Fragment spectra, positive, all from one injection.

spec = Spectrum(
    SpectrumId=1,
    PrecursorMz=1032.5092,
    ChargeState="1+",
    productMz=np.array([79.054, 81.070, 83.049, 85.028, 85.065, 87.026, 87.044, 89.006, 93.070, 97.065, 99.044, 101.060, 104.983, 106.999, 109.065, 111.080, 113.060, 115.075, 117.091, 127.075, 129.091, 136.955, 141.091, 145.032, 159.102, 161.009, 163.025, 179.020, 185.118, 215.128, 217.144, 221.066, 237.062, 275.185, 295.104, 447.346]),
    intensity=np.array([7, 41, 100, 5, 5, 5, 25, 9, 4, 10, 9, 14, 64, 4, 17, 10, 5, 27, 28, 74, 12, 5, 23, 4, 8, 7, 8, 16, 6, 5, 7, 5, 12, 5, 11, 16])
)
Small ions: 159.102 C8H15O3+, 141.091 C8H13O2+, 127.075 C7H11O2+, 117.091 C6H13O2+, 115.075 C6H11O2+, 109.065 C7H9O+, 101.060 C5H9O2+, 99.044 C5H7O2+, 97.065 C6H9O+, 87.044 C4H7O2+, 85.065 C5H9O+, 83.049 C5H7O+, 81.070 C6H9+, 79.054 C6H7+. Retention 619 s.

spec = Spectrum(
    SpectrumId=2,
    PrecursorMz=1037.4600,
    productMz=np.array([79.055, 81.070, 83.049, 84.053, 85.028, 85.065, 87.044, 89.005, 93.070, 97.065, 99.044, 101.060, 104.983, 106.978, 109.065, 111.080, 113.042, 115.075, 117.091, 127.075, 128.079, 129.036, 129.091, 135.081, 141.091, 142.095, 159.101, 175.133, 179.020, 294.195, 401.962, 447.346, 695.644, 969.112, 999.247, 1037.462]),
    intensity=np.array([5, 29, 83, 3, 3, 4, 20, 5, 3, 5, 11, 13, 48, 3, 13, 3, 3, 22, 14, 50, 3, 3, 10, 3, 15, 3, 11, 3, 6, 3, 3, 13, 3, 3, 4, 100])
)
Small ions: 141.091 C8H13O2+, 129.091 C7H13O2+, 127.075 C7H11O2+, 117.091 C6H13O2+, 109.065 C7H9O+, 101.060 C5H9O2+, 99.044 C5H7O2+, 87.044 C4H7O2+, 83.049 C5H7O+, 81.070 C6H9+, 79.055 C6H7+. Retention 623 s.

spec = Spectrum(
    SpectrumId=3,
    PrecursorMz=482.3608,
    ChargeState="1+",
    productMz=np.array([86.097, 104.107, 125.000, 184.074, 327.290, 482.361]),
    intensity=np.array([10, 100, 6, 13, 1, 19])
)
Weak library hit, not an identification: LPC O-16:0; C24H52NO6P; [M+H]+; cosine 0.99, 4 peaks. Small ions: 104.107 C5H14NO+, 86.097 C5H12N+. Commonly read as 104.107 (choline), though other structures fit. Retention 624 s.

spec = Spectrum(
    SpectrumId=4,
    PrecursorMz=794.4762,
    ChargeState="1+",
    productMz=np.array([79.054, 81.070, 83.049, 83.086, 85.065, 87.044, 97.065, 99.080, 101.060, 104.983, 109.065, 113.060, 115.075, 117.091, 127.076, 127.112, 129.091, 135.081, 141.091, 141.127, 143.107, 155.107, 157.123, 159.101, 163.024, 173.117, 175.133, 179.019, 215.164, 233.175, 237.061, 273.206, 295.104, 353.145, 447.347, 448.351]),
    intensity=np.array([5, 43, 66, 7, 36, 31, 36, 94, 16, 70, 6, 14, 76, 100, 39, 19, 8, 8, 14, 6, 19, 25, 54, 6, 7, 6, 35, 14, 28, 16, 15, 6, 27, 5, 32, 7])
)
Small ions: 173.117 C9H17O3+, 157.123 C9H17O2+, 155.107 C9H15O2+, 143.107 C8H15O2+, 141.127 C9H17O+, 135.081 C9H11O+, 129.091 C7H13O2+, 127.076 C7H11O2+, 117.091 C6H13O2+, 115.075 C6H11O2+, 113.060 C6H9O2+, 109.065 C7H9O+, 101.060 C5H9O2+, 99.080 C6H11O+, 97.065 C6H9O+, 87.044 C4H7O2+, 85.065 C5H9O+, 83.086 C6H11+, 83.049 C5H7O+, 81.070 C6H9+, 79.054 C6H7+. Retention 626 s.

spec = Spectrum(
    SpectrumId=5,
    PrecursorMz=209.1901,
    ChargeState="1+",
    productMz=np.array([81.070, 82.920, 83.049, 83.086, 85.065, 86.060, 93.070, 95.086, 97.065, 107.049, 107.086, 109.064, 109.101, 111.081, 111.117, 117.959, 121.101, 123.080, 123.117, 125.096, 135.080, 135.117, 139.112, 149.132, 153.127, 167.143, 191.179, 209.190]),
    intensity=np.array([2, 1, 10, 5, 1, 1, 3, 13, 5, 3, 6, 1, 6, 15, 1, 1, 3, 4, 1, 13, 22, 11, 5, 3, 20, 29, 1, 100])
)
Small ions: 167.143 C11H19O+, 153.127 C10H17O+, 149.132 C11H17+, 135.117 C10H15+, 125.096 C8H13O+, 123.117 C9H15+, 121.101 C9H13+, 111.081 C7H11O+, 109.101 C8H13+, 107.086 C8H11+, 97.065 C6H9O+, 95.086 C7H11+, 93.070 C7H9+, 83.086 C6H11+, 83.049 C5H7O+, 81.070 C6H9+. Retention 627 s.

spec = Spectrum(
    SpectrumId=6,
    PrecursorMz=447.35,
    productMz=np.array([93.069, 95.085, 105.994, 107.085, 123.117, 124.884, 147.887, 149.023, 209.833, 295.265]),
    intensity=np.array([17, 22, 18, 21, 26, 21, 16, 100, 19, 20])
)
Small ions: 123.117 C9H15+, 107.085 C8H11+, 95.085 C7H11+, 93.069 C7H9+. Retention 631 s.

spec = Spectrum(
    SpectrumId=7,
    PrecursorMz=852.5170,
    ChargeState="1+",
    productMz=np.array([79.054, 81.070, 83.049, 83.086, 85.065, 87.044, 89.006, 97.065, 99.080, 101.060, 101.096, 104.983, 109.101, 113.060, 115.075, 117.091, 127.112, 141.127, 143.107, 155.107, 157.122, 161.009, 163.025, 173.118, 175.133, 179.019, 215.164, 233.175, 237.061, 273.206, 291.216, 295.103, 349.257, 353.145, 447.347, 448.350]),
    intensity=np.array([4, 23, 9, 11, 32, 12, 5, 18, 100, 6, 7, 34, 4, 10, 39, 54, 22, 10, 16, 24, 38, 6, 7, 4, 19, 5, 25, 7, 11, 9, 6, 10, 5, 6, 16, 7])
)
Small ions: 157.122 C9H17O2+, 155.107 C9H15O2+, 143.107 C8H15O2+, 141.127 C9H17O+, 127.112 C8H15O+, 117.091 C6H13O2+, 115.075 C6H11O2+, 113.060 C6H9O2+, 101.060 C5H9O2+, 99.080 C6H11O+, 97.065 C6H9O+, 87.044 C4H7O2+, 85.065 C5H9O+, 83.086 C6H11+, 83.049 C5H7O+, 81.070 C6H9+. Retention 634 s.

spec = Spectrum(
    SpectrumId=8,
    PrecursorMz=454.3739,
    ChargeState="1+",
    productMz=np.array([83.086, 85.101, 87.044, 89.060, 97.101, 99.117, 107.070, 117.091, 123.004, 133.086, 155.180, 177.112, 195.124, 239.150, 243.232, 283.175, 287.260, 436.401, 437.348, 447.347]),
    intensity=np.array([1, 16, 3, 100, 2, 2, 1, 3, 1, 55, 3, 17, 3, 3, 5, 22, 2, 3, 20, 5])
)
Small ions: 133.086 C6H13O3+, 89.060 C4H9O2+, 85.101 C6H13+. Commonly read as 133.086 (polyethylene glycol unit), 89.060 (polyethylene glycol unit), though other structures fit. Retention 637 s.

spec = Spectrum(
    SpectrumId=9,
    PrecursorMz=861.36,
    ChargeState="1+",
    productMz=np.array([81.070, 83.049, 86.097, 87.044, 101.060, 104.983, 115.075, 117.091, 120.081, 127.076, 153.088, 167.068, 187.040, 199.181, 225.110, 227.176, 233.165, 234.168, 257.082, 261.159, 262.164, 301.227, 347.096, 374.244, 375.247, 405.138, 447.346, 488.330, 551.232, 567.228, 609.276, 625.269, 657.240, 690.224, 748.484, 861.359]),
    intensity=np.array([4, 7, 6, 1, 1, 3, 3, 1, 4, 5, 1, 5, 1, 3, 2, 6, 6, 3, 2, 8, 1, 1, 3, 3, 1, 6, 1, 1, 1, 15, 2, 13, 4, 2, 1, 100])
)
Small ions: 127.076 C7H11O2+, 120.081 C8H10N+, 115.075 C6H11O2+, 87.044 C4H7O2+, 86.097 C5H12N+, 83.049 C5H7O+, 81.070 C6H9+. Commonly read as 120.081 (phenylalanine immonium), 86.097 (leucine or isoleucine immonium), though other structures fit. Retention 638 s.

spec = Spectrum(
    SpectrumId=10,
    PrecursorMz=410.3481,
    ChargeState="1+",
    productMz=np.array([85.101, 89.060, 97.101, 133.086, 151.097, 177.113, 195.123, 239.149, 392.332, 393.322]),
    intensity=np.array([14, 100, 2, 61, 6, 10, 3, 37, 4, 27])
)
Small ions: 133.086 C6H13O3+, 89.060 C4H9O2+, 85.101 C6H13+. Commonly read as 133.086 (polyethylene glycol unit), 89.060 (polyethylene glycol unit), though other structures fit. Retention 639 s.

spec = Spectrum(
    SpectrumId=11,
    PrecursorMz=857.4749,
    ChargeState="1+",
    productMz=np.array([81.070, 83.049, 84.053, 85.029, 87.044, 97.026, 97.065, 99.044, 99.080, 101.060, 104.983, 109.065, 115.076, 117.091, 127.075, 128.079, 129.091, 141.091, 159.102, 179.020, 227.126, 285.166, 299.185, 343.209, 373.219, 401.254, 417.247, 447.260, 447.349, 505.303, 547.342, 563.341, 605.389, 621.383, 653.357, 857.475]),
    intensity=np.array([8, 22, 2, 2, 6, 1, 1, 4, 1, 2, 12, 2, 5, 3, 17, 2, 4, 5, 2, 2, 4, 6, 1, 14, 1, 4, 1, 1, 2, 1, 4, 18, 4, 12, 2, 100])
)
Small ions: 159.102 C8H15O3+, 141.091 C8H13O2+, 129.091 C7H13O2+, 127.075 C7H11O2+, 115.076 C6H11O2+, 109.065 C7H9O+, 101.060 C5H9O2+, 99.044 C5H7O2+, 87.044 C4H7O2+, 85.029 C4H5O2+, 83.049 C5H7O+, 81.070 C6H9+. Retention 639 s.

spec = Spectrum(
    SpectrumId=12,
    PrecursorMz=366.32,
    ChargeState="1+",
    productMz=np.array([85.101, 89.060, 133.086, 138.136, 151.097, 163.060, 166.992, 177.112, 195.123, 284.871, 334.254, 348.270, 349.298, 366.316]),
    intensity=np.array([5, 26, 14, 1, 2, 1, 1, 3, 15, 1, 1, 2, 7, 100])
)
Small ions: 133.086 C6H13O3+, 89.060 C4H9O2+, 85.101 C6H13+. Commonly read as 133.086 (polyethylene glycol unit), 89.060 (polyethylene glycol unit), though other structures fit. Retention 640 s.

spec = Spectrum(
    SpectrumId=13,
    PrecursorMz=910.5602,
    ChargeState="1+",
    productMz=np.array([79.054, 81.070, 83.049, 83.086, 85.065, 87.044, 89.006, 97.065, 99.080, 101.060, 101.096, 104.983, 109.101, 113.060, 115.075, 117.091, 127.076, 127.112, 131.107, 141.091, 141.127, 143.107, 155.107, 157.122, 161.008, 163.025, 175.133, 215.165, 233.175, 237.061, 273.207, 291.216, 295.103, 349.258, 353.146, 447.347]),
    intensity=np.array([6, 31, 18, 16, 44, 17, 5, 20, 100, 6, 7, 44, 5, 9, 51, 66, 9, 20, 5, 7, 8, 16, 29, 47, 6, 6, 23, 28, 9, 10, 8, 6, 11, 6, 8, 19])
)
Small ions: 157.122 C9H17O2+, 155.107 C9H15O2+, 143.107 C8H15O2+, 141.091 C8H13O2+, 127.112 C8H15O+, 127.076 C7H11O2+, 117.091 C6H13O2+, 115.075 C6H11O2+, 113.060 C6H9O2+, 101.096 C6H13O+, 101.060 C5H9O2+, 99.080 C6H11O+, 97.065 C6H9O+, 87.044 C4H7O2+, 85.065 C5H9O+, 83.086 C6H11+, 83.049 C5H7O+, 81.070 C6H9+, 79.054 C6H7+. Retention 644 s.

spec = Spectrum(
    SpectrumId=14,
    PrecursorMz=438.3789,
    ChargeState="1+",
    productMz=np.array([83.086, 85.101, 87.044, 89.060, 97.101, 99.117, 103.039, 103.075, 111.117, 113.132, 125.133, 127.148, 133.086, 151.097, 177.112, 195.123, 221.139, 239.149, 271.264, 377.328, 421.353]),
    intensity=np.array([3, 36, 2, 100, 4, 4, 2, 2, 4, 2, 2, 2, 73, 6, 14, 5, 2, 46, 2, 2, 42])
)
Small ions: 133.086 C6H13O3+, 89.060 C4H9O2+, 85.101 C6H13+. Commonly read as 133.086 (polyethylene glycol unit), 89.060 (polyethylene glycol unit), though other structures fit. Retention 649 s.

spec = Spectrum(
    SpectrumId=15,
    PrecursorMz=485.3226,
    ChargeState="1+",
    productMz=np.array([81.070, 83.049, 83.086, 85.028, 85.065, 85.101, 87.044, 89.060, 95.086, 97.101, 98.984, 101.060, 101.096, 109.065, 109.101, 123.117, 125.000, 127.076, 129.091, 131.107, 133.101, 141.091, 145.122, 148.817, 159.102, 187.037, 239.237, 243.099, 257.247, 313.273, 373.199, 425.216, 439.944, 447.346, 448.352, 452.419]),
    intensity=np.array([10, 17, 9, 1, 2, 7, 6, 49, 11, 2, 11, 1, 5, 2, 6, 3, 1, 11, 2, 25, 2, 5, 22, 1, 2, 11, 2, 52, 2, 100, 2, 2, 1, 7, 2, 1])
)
Small ions: 145.122 C8H17O2+, 131.107 C7H15O2+, 127.076 C7H11O2+, 109.101 C8H13+, 95.086 C7H11+, 89.060 C4H9O2+, 87.044 C4H7O2+, 85.101 C6H13+, 83.086 C6H11+, 83.049 C5H7O+, 81.070 C6H9+. Commonly read as 89.060 (polyethylene glycol unit), though other structures fit. Retention 649 s.

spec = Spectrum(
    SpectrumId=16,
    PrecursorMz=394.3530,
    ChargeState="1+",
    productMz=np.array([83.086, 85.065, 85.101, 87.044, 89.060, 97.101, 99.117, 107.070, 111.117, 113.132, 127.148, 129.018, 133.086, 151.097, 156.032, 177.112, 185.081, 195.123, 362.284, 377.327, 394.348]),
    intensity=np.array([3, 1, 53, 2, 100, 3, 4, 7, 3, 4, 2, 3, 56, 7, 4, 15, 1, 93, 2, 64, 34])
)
Small ions: 133.086 C6H13O3+, 107.070 C4H11O3+, 89.060 C4H9O2+, 85.101 C6H13+. Commonly read as 133.086 (polyethylene glycol unit), 89.060 (polyethylene glycol unit), though other structures fit. Retention 650 s.

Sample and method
Source given for the study: environmental samples
Acquired on: Q Exactive
Preparation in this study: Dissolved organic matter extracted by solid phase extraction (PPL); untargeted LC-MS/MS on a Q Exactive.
Setting: coral reef incubation experiment
Extract: solid phase extraction PPL
Material: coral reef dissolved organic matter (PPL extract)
Study: Coral reef DOM - REACTOME Hawaii 2017
